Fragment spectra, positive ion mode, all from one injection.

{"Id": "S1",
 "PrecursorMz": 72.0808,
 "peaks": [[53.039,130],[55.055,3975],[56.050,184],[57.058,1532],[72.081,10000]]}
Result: Ion C4H10N+, likely [M+H]+ of C4H9N; structure open. Confidence 0.92. tR 6.9 min.
Fragment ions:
- m/z 55.055 C4H7+ (NH3 lost)
- m/z 56.050 C3H6N+ (CH4 lost)
- m/z 72.081 precursor
Candidates, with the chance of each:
- Pyrrolidine, C1CCNC1 as [M+H]+: 0.38
- 1-amino-2-methylpropan-2-ol, CC(C)(O)CN as [M+H-H2O]+: 0.05
- none of these: 0.57

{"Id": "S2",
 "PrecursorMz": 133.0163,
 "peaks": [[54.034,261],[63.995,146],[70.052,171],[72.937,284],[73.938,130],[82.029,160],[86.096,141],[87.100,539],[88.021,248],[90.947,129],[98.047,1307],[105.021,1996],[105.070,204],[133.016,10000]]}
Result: Tentative composition C4H6ClN2O+. Confidence 0.65. tR 7.1 min.
Fragment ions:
- m/z 54.034 C3H4N+ (CH2ClNO lost)
- m/z 63.995 CH3ClN+ (C3H3NO lost)
- m/z 82.029 C4H4NO+ (H2ClN lost)
- m/z 105.021 C3H6ClN2+ (CO lost)
- m/z 133.016 precursor
Candidates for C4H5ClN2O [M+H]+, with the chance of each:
- 2-chloro-5-methyl-4H-pyrazol-3-one, CC1=NN(Cl)C(=O)C1: 0.20
- 1-chloro-5-iminopyrrolidin-2-one, N=C1CCC(=O)N1Cl: 0.15
- none of these: 0.65

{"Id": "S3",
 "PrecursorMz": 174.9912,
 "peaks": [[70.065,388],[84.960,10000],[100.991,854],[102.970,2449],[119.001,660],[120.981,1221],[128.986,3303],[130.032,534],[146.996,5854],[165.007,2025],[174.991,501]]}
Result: Likely calcium adduct ion: CaC4H7O5+. Confidence 0.92. tR 6.8 min.

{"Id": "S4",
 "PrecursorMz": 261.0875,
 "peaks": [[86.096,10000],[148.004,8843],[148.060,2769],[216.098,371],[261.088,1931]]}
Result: Tentative formulas, best first: C8H18N2NaO4S+ 0.11. tR 7.0 min.

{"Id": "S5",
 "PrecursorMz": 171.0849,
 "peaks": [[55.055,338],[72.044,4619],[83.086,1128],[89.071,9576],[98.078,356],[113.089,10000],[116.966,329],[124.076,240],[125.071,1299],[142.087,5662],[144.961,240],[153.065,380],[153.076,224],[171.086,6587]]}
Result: Low-mass fragments fit 89.071 C3H9N2O+, 83.086 C6H11+, 72.044 C3H6NO+. tR 7.0 min.

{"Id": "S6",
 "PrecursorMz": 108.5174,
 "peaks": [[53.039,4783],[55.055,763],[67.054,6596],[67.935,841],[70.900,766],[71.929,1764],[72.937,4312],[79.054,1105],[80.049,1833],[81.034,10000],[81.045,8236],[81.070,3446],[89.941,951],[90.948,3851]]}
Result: No annotation. tR 7.0 min.

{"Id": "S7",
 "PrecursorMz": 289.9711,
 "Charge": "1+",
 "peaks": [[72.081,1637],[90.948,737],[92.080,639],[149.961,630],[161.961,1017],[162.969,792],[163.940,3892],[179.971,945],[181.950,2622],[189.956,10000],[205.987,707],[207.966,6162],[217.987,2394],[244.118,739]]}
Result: Reads as inorganic or metal-containing ion. Confidence 0.80. tR 6.8 min.

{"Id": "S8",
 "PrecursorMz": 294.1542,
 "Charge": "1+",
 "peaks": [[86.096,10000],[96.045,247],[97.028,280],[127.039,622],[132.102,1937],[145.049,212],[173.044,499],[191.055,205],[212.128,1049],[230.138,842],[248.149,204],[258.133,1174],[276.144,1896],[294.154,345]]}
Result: [M+H]+ of C12H23NO7; a weak lead is CC(C)CC(N)C(=O)OCC(O)C(O)C(O)C(O)C=O or something close to it. Confidence 0.56. tR 6.8 min.
Fragment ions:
- m/z 86.096 C5H12N+
- m/z 127.039 C6H7O3+
- m/z 132.102 C6H14NO2+
- m/z 212.128 C11H18NO3+ (CH6O4 lost)
- m/z 230.138 C11H20NO4+ (CH2O2 + H2O lost)
- m/z 258.133 C12H20NO5+ (2 H2O lost)
- m/z 276.144 C12H22NO6+ (H2O lost)
- m/z 294.154 precursor
Candidates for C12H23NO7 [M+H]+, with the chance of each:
- CC(C)CC(N)C(=O)OCC(O)C(O)C(O)C(O)C=O: 0.56
- CC(C)CC(N)C(=O)OCC1OC(O)C(O)C(O)C1O: 0.05
- CC(C)CC(N)C(=O)OC1C(O)OC(CO)C(O)C1O: 0.04
- CCC(C)C(N)C(=O)OCC(O)C(O)C(O)C(O)C=O: 0.03
- CC(C)CC(N)C(=O)OC(C=O)C(O)C(O)C(O)CO: 0.03
- none of these: 0.29

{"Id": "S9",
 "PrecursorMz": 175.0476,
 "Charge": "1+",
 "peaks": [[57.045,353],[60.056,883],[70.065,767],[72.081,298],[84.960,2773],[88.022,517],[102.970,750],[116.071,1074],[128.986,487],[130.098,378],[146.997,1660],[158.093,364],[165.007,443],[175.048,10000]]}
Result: Composition C7H8N2NaO2+; not identified further. Another ion of the same compound would help confirm this. tR 6.9 min.

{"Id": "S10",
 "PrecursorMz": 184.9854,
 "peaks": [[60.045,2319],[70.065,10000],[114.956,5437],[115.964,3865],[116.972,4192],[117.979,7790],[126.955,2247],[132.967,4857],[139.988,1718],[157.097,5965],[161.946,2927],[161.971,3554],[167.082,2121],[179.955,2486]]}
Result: Reads as inorganic or metal-containing ion. Confidence 0.80. tR 6.8 min.

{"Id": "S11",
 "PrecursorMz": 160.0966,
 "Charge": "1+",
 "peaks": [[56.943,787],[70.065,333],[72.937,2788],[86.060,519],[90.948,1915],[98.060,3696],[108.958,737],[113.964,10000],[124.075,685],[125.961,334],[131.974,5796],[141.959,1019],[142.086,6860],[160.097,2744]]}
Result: Composition C7H14NO3+; not identified further. A better scan would help confirm this. Some main peaks are unassigned, so the spectrum may be mixed. tR 6.9 min.

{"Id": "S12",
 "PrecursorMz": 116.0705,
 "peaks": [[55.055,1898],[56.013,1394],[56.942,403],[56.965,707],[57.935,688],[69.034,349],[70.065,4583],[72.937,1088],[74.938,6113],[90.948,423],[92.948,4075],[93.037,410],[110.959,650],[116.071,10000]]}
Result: Composition C5H10NO2+; not identified further. tR 7.1 min.

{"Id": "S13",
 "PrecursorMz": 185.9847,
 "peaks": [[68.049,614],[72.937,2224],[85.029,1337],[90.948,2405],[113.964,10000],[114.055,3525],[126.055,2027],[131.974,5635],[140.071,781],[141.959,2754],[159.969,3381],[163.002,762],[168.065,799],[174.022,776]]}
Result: Likely iron adduct ion: FeC5H8NO3+. Confidence 0.62. tR 6.9 min.

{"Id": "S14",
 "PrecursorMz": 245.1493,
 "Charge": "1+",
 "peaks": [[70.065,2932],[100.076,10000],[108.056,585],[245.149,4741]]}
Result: Ion C11H21N2O4+, likely [M+H]+ of C11H20N2O4; structure open. Class: Carboxylic acids and derivatives. Confidence 0.88. tR 6.9 min.
Fragment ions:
- m/z 70.065 C4H8N+
- m/z 100.076 C5H10NO+
- m/z 245.149 precursor
Candidates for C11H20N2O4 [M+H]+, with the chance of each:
- 4-(3-morpholin-4-ylpropanoylamino)butanoic acid, O=C(O)CCCNC(=O)CCN1CCOCC1: 0.13
- none of these: 0.87

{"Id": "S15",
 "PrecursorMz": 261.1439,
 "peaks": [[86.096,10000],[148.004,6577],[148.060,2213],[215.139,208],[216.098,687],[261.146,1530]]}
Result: [M+H]+ of C11H20N2O5; probably Leu-Glu, CC(C)CC(N)C(=O)NC(CCC(=O)O)C(=O)O or a near isomer. Class: Carboxylic acids and derivatives. Confidence 0.82. tR 7.0 min.
Fragment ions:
- m/z 86.096 C5H12N+
- m/z 148.060 C5H10NO4+
- m/z 261.146 precursor
Candidates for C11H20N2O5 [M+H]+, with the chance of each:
- Leu-Glu, CC(C)CC(N)C(=O)NC(CCC(=O)O)C(=O)O: 0.82
- none of these: 0.18

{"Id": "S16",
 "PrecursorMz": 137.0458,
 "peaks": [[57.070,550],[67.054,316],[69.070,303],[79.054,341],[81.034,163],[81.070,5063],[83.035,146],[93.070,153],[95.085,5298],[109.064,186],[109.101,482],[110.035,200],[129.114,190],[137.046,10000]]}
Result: Ion C5H5N4O+, likely [M+H]+ of C5H4N4O; structure open. tR 7.0 min.

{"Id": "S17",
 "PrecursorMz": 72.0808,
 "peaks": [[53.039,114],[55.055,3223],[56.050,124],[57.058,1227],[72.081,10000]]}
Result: Ion C4H10N+, likely [M+H]+ of C4H9N; structure open. Confidence 0.92. tR 7.1 min.
Fragment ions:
- m/z 55.055 C4H7+ (NH3 lost)
- m/z 72.081 precursor
Candidates, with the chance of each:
- Pyrrolidine, C1CCNC1 as [M+H]+: 0.38
- 1-amino-2-methylpropan-2-ol, CC(C)(O)CN as [M+H-H2O]+: 0.05
- none of these: 0.57

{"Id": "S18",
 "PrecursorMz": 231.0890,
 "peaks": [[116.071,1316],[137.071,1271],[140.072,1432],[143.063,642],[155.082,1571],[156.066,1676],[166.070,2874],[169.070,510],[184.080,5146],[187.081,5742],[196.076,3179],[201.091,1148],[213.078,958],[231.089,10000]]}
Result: Precursor loses H2O to 213.078. Low-mass fragments fit 155.082 C7H11N2O2+, 137.071 C7H9N2O+, 116.071 C5H10NO2+. tR 7.0 min.

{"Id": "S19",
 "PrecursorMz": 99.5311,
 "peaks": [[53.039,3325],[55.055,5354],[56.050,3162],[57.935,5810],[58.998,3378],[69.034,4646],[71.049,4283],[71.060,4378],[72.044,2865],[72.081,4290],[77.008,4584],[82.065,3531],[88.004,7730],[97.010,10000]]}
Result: Unknown. tR 6.9 min.

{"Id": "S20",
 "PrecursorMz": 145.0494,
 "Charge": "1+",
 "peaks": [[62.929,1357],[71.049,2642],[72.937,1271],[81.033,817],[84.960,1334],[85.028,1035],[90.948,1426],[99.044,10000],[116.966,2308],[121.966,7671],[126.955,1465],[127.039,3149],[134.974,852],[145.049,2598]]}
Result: Composition C6H9O4+; not identified further. tR 6.8 min.

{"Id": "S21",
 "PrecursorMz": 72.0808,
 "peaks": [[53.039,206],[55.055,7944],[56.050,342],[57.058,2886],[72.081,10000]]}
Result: Ion C4H10N+, likely [M+H]+ of C4H9N; structure open. Confidence 0.92. tR 6.8 min.
Fragment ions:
- m/z 55.055 C4H7+ (NH3 lost)
- m/z 56.050 C3H6N+ (CH4 lost)
- m/z 72.081 precursor
Candidates, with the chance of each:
- Pyrrolidine, C1CCNC1 as [M+H]+: 0.38
- 1-amino-2-methylpropan-2-ol, CC(C)(O)CN as [M+H-H2O]+: 0.05
- none of these: 0.57

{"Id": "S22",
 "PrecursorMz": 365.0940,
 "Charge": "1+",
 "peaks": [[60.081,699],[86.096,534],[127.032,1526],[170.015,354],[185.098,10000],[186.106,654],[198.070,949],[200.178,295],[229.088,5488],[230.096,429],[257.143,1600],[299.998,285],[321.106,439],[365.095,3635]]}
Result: Low-mass fragments fit 86.096 C5H12N+, 60.081 C3H10N+. tR 6.9 min.

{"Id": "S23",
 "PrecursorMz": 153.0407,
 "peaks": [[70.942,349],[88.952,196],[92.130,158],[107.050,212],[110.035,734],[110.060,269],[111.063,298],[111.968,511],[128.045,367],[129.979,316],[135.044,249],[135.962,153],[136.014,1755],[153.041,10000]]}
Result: Ion C5H5N4O2+, likely [M+H]+ of C5H4N4O2; structure open. tR 7.1 min.

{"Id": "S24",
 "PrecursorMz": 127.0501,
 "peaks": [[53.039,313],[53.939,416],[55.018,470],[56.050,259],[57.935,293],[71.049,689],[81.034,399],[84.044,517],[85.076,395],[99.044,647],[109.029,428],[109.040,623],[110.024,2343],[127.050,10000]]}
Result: [M+H]+ of C5H6N2O2, probably Thymine, Cc1cnc(O)nc1O. Class: Diazines. Confidence 0.87. tR 7.1 min.
Fragment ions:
- m/z 53.039 C4H5+ (CH2N2O2 lost)
- m/z 55.018 C3H3O+ (C2H4N2O lost)
- m/z 56.050 C3H6N+ (C2HNO2 lost)
- m/z 71.049 C4H7O+ (CN2O lost)
- m/z 84.044 C4H6NO+ (HNCO lost)
- m/z 109.040 C5H5N2O+ (H2O lost)
- m/z 110.024 C5H4NO2+ (NH3 lost)
- m/z 127.050 precursor
Candidates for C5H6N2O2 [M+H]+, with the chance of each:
- Thymine, Cc1cnc(O)nc1O: 0.87
- none of these: 0.13

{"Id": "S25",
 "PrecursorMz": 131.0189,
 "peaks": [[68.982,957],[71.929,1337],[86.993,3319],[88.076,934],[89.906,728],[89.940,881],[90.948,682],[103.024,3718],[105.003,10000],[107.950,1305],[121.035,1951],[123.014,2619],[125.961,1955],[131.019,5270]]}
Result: Precursor loses CO to 103.024. tR 6.8 min.

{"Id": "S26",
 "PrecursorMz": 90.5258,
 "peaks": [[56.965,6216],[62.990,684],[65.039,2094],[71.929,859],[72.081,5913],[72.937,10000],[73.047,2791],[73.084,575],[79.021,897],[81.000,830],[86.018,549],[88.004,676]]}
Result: Unknown. tR 7.1 min.

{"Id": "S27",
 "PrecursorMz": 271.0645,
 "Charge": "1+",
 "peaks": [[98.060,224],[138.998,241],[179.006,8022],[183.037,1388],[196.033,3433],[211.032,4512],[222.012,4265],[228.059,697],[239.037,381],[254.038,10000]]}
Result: Precursor loses NH3 to 254.038, C2H5NO2 to 196.033. Tentative formulas, best first: C7H12N4NaO6+ 0.27. tR 6.9 min.

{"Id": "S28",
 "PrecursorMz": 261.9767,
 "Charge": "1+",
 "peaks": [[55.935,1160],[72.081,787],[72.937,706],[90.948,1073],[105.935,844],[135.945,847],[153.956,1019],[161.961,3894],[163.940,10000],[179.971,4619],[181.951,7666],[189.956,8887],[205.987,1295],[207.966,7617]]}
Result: Reads as inorganic or metal-containing ion. Confidence 0.80. tR 6.9 min.

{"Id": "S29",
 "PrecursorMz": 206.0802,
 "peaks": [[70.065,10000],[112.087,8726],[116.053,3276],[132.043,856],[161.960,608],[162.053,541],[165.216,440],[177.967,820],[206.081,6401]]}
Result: Low-mass fragments fit 112.087 C5H10N3+, 70.065 C4H8N+. Possible markers: 70.065 (proline immonium). tR 7.0 min.

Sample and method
Organism or sample type: Homo sapiens
This injection: method: LC-MS/MS positive, data-dependent MS2 setting IE1; material: serum
Dataset: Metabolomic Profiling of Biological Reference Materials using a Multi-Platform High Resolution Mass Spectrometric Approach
